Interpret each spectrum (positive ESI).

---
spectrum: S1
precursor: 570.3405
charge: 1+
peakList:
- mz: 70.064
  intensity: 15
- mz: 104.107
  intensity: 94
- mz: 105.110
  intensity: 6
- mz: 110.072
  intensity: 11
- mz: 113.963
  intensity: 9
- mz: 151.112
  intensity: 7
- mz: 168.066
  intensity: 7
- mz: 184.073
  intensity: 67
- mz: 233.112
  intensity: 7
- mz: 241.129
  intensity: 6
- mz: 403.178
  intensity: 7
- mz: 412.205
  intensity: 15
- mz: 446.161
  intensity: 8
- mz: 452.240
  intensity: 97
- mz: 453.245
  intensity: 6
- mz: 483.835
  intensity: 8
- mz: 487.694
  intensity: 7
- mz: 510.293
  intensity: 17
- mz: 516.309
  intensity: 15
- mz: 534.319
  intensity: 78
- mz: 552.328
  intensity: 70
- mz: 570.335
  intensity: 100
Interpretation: Mass differences fit H2O to 552.328, 2 H2O to 534.319, 3 H2O to 516.309. By mass alone: 151.112 C10H15O+, 104.107 C5H14NO+.

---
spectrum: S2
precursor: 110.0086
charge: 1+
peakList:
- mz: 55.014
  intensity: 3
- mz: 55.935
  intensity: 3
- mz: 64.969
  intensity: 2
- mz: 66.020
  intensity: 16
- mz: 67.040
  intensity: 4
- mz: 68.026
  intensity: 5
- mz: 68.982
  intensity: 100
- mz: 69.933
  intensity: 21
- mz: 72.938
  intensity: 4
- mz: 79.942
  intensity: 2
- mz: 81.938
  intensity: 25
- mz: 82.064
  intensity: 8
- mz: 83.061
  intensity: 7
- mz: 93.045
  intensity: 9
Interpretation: Likely inorganic or metal-containing ion.

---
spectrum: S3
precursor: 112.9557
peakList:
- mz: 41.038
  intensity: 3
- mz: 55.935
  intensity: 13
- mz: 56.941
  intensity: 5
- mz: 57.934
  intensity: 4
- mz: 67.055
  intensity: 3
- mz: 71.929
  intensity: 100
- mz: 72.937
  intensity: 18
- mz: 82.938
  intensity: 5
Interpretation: Likely inorganic or metal-containing ion.

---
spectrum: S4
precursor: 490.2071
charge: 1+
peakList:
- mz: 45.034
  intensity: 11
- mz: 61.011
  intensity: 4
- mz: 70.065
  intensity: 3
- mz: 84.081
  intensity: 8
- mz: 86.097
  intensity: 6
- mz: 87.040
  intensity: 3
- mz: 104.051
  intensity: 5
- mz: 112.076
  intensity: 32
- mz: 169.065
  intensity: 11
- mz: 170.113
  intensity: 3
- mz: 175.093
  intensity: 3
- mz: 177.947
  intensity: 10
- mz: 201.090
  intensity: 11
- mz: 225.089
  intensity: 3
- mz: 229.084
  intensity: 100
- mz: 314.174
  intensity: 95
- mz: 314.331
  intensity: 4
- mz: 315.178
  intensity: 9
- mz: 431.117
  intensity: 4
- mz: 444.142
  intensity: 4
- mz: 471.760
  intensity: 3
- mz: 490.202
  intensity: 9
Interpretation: Likely formula C25H31NO9 ([M+H]+, ion C25H32NO9+). Likely class: Organooxygen compounds.
Annotated peaks: 490.202 = C25H32NO9+ (precursor) | 314.174 = C19H24NO3+ | 201.090 = C13H13O2+ | 169.065 = C12H9O+ | 112.076 = C6H10NO+ | 86.097 = C5H12N+ | 84.081 = C5H10N+ | 45.034 = C2H5O+
Chance of each structure for C25H31NO9 [M+H]+: 0.12 COc1cc(C=CC=CC=CC(=O)N2CCCCC2)ccc1OC1OC(C(=O)O)C(O)C(O)C1O (in silico) | 0.88 something else

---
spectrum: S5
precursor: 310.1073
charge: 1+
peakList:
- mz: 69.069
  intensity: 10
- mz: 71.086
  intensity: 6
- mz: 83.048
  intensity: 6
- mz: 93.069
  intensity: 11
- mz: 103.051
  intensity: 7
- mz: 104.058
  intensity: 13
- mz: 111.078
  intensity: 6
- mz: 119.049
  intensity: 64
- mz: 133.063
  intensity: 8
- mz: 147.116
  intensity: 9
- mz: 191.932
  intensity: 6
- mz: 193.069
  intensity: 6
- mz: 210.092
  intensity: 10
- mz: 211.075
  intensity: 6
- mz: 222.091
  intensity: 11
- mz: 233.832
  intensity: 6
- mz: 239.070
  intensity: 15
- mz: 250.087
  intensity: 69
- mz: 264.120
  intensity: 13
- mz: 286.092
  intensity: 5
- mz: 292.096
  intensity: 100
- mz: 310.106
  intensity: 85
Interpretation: Likely formula C18H15NO4 ([M+H]+, ion C18H16NO4+).
Annotated peaks: 310.106 = C18H16NO4+ (precursor) | 292.096 = C18H14NO3+ | 239.070 = C15H11O3+ | 222.091 = C15H12NO+ | 211.075 = C14H11O2+ | 210.092 = C14H12NO+ | 119.049 = C8H7O+ | 93.069 = C7H9+ | 69.069 = C5H9+
Chance of each structure for C18H15NO4 [M+H]+: 0.12 O=C(O)CCc1nc(-c2ccc(O)cc2)c(-c2ccccc2)o1 | 0.06 O=C(O)CCc1nc(-c2ccccc2)c(-c2cccc(O)c2)o1 (in silico) | 0.05 O=C(O)CCc1nc(-c2ccccc2)c(-c2ccc(O)cc2)o1 | 0.77 something else

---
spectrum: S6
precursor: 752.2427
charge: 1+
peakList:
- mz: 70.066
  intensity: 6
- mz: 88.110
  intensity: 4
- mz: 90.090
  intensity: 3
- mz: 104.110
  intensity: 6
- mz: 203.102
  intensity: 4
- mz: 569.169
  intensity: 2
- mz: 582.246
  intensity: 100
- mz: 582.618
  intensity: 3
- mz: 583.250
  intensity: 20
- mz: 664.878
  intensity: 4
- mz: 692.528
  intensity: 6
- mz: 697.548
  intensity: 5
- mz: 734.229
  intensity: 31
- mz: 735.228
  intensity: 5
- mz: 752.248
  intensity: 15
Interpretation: Mass differences fit H2O to 734.229. By mass alone: 70.066 C4H8N+.

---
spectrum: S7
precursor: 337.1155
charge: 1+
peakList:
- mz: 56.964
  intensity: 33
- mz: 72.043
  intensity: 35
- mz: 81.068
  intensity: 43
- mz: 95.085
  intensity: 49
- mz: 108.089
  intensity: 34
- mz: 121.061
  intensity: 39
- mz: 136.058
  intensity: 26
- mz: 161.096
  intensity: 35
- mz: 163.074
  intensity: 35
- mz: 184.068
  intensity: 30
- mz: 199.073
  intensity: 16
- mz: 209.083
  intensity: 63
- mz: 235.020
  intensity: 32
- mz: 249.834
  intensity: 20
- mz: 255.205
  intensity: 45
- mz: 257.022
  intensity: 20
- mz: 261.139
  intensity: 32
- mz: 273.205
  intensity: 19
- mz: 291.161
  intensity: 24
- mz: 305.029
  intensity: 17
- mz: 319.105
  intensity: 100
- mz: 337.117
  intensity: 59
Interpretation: Mass differences fit H2O to 319.105. By mass alone: 95.085 C7H11+.

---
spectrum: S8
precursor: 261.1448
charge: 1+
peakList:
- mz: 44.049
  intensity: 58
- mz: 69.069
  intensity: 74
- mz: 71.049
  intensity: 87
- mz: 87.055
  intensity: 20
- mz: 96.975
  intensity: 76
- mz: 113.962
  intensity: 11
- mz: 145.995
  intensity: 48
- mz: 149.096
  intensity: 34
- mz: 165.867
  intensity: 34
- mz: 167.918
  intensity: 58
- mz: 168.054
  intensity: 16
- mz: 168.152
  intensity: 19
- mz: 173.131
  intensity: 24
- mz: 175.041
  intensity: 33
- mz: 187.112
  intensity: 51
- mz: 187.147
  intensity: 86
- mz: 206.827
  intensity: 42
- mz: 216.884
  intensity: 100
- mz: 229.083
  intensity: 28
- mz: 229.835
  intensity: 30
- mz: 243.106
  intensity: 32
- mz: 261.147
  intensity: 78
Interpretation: By mass alone: 149.096 C10H13O+, 87.055 C3H7N2O+, 71.049 C4H7O+, 69.069 C5H9+, 44.049 C2H6N+.

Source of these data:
Species: Homo sapiens
MS platform: 6545 Q-TOF LC/MS
Project: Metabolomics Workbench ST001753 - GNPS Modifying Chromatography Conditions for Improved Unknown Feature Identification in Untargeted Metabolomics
Keywords: GNPS
